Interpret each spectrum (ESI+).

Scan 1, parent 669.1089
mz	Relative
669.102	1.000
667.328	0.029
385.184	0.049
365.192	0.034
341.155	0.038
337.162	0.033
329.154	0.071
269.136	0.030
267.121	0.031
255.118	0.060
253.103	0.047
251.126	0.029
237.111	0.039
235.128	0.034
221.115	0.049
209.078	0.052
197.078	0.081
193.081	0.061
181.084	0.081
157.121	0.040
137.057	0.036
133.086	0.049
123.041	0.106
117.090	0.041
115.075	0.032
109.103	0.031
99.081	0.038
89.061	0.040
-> By mass alone: 109.103 C8H13+, 89.061 C4H9O2+. It comes off at 551 s.

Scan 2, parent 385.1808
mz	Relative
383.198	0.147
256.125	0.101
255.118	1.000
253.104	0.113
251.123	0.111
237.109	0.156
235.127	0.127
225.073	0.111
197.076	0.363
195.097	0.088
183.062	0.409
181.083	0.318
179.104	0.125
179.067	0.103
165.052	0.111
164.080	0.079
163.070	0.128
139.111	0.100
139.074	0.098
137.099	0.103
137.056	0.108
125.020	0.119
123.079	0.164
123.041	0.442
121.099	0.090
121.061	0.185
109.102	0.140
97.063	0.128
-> Tentative composition C17H30NaO8+. It comes off at 579 s.

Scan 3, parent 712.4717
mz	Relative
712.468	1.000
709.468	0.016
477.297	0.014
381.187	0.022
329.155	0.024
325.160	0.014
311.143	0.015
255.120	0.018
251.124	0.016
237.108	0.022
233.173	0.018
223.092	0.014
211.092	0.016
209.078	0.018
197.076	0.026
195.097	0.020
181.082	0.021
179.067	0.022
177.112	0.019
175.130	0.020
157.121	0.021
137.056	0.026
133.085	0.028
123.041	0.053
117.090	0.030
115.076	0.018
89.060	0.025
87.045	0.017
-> By mass alone: 89.060 C4H9O2+, 87.045 C4H7O2+. It comes off at 581 s.

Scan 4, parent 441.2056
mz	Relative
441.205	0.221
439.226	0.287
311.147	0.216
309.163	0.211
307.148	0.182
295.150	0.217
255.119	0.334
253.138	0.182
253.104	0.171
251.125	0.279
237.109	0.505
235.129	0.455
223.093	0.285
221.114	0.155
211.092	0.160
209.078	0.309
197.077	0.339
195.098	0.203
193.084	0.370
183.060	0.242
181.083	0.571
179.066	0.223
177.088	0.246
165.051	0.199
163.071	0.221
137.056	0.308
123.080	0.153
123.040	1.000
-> Mass differences fit C5H8O4 to 309.163, C6H10O4 to 295.150. It comes off at 627 s.

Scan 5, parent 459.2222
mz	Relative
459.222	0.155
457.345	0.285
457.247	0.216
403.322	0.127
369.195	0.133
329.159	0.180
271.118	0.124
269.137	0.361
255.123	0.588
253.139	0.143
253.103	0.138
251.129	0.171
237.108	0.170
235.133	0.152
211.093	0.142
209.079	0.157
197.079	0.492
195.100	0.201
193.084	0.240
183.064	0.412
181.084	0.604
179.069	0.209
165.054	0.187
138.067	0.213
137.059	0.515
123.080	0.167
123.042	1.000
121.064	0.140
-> Probably not a sample metabolite as such: magnesium adduct ion, MgC16H38N3O8Cl+. It comes off at 641 s.

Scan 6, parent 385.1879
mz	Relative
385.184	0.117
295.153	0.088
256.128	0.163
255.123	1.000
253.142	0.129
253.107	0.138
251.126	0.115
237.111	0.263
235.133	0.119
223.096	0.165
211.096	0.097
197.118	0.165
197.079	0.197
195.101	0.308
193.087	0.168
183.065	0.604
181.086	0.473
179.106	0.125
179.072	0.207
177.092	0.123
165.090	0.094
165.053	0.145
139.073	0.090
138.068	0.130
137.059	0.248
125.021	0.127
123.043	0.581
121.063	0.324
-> Probably not a sample metabolite as such: calcium adduct ion, CaC17H33N2O3S+. It comes off at 644 s.

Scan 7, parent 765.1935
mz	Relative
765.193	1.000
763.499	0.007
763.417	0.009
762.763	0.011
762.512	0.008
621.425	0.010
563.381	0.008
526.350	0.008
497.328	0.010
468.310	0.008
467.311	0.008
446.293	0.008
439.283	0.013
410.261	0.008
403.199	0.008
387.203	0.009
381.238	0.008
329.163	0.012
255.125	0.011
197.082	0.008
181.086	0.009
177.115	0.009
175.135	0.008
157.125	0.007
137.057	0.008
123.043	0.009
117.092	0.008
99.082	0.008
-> Tentative composition C32H38NaO20+. A better scan would help confirm this. It comes off at 645 s.

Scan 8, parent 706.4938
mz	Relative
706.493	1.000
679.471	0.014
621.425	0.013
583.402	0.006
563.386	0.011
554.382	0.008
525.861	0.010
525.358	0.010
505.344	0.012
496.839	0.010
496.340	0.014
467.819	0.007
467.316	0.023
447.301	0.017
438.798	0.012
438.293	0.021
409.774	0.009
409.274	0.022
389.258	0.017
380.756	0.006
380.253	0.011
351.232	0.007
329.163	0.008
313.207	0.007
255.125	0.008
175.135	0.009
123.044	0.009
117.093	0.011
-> Formula candidates: C40H68NO9+, score 0.11. It comes off at 658 s.

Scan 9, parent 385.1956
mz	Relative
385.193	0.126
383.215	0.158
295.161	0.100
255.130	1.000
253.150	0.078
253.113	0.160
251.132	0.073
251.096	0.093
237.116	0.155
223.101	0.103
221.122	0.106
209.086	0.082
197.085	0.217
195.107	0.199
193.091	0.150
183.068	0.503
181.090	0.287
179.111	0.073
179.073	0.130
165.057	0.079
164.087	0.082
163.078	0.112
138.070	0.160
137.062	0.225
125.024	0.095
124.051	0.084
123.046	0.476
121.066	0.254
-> Formula candidates: C22H29N2O2S+, score 0.11. It comes off at 675 s.

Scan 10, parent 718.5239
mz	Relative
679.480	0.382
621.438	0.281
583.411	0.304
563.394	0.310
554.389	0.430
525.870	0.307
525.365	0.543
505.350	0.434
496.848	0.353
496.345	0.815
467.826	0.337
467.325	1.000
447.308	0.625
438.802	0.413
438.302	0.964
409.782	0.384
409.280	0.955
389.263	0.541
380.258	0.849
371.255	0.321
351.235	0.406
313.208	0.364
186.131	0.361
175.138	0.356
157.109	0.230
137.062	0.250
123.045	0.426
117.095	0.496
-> Formula candidates: C42H72NO8+, score 0.08. It comes off at 675 s.

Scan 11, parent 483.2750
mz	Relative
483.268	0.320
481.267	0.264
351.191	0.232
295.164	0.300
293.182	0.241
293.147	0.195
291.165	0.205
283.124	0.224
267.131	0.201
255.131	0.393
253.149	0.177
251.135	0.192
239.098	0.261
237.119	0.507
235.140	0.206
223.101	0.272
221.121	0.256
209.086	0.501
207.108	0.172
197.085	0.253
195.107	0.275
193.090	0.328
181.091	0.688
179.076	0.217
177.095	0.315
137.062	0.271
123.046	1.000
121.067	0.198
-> Unassigned. It comes off at 687 s.

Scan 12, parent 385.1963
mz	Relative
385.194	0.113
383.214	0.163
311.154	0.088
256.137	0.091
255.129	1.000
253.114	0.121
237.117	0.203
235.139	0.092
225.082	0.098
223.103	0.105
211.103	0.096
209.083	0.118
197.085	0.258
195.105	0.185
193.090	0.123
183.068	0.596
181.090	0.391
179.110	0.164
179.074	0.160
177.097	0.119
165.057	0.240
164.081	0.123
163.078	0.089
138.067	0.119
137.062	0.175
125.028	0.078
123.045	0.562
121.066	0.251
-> Formula candidates: C22H29N2O2S+, score 0.11. It comes off at 705 s.

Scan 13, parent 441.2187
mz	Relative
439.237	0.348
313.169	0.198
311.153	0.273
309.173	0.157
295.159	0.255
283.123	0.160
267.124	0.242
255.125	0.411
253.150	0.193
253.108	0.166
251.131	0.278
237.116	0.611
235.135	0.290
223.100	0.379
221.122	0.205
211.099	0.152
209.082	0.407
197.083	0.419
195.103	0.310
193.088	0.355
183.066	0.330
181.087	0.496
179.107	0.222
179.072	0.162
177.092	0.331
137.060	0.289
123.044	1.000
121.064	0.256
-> Formula candidates: C22H33O9+, score 0.10. Mass differences fit C6H10O4 to 295.159. It comes off at 719 s.

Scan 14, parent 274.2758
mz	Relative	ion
274.276	1.000	C16H36NO2+ precursor
256.267	0.236	C16H34NO+
230.142	0.060
218.867	0.067
196.989	0.042
148.087	0.065
123.083	0.081
106.089	0.055	C4H12NO2+
88.077	0.043	C4H10NO+
-> Composition C16H36NO2+; not identified further. It comes off at 732 s.
Candidates, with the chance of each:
Palmitic acid, CCCCCCCCCCCCCCCC(=O)O as [M+NH4]+, p=0.29
Lauryldiethanolamine, CCCCCCCCCCCCN(CCO)CCO as [M+H]+, p=0.06
not listed, p=0.65

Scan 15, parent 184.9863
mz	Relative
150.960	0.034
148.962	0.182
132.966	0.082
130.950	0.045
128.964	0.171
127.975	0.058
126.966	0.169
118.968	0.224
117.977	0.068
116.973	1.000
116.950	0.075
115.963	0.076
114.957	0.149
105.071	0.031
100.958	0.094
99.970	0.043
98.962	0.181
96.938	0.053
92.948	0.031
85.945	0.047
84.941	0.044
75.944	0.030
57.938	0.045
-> Reads as inorganic or metal-containing ion. It comes off at 736 s.

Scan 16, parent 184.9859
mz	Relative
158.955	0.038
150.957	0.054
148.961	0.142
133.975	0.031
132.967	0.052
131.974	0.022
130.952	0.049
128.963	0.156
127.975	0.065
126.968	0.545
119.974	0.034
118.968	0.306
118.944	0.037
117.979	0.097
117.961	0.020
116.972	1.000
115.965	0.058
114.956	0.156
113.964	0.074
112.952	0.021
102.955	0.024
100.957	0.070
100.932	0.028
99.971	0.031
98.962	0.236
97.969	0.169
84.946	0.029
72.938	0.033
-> Reads as inorganic or metal-containing ion. It comes off at 740 s.

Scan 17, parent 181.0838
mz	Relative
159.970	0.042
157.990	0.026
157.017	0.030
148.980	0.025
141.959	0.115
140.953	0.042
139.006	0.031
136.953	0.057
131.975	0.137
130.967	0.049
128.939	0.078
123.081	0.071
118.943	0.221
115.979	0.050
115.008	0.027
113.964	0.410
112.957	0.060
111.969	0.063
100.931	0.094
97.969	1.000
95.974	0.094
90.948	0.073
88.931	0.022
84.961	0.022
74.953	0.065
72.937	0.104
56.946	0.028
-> Reads as inorganic or metal-containing ion. It comes off at 745 s.

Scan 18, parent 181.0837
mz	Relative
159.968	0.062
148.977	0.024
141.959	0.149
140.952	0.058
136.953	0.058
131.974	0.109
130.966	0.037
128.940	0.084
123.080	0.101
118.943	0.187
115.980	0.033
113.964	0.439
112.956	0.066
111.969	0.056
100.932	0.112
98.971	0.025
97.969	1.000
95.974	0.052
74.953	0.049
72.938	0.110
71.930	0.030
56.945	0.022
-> Reads as inorganic or metal-containing ion. It comes off at 749 s.

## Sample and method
Species: Mus musculus
MS platform: maXis
Study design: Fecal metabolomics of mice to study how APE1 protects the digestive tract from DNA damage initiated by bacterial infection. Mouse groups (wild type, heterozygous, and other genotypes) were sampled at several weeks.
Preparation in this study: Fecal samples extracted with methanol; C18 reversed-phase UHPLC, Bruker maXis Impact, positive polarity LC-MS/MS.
Run details: material: feces; extract: methanol; method: C18 RP-UHPLC, positive mode, maXis Impact
Project: SEED Mouse Fecal
